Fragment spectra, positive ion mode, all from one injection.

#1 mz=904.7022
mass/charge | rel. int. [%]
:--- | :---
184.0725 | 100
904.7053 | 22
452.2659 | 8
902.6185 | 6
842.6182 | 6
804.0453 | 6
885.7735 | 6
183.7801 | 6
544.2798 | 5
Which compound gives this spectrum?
Tentatively the lipid PC O-46:7 (C54H96NO7P, [M+H]+). The selected precursor is its M+2 isotope peak. Elutes at 630 s.

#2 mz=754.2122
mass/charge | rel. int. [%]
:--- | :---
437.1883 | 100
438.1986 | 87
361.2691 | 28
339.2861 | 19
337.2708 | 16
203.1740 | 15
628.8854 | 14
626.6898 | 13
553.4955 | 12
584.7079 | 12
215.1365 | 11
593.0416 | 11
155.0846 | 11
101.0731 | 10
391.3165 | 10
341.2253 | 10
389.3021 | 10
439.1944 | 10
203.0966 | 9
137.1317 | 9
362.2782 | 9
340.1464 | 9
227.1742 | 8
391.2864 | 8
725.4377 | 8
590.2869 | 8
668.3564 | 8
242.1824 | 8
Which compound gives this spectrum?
Low-mass fragments fit 155.0846 C12H11+, 137.1317 C10H17+. Formula: undetermined. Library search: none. Elutes at 358 s.

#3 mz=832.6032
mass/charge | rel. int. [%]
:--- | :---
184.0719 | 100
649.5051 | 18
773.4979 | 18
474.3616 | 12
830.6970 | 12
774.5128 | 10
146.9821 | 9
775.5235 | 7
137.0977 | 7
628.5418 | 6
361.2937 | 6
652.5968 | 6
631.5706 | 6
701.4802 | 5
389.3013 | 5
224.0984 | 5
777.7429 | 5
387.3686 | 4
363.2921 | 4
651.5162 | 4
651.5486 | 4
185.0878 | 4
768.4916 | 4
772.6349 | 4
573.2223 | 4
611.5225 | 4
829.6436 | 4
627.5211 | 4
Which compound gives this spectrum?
Tentatively the lipid PS 39:1 (C45H86NO10P, [M+H]+). Elutes at 755 s.
Fragment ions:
  652.5968: C44H78NO2+
  651.5486: C40H75O6+
  651.5162: C39H71O7+
  389.3013: C25H41O3+
  361.2937: C20H41O5+
  146.9821: C4H4O4P+

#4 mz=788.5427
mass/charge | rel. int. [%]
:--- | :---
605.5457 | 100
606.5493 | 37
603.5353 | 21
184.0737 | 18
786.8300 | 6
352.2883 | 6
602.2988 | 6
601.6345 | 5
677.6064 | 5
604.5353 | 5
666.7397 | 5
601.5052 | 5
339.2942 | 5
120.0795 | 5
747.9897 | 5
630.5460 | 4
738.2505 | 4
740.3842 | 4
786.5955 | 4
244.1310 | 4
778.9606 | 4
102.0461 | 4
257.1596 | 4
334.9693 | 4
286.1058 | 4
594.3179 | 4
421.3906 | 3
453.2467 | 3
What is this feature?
Likely the lipid PS 36:2 (C42H78NO10P, [M+H]+). Elutes at 814 s.
Fragment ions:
  605.5457: C39H73O4+
  244.1310: C15H18NO2+
  120.0795: C8H10N+

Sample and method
Species: Homo sapiens
Instrument: maXis
Preparation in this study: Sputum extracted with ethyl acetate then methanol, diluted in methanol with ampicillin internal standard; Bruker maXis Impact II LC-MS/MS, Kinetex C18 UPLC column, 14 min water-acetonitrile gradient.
Run details: clinical group: cystic fibrosis; material: sputum; extract: ethyl acetate and methanol; method: Bruker maXis Impact II, C18 reversed-phase LC-MS/MS
Dataset: Longitudinal CF Sputum Samples
Tags: Cystic Fibrosis
Accession: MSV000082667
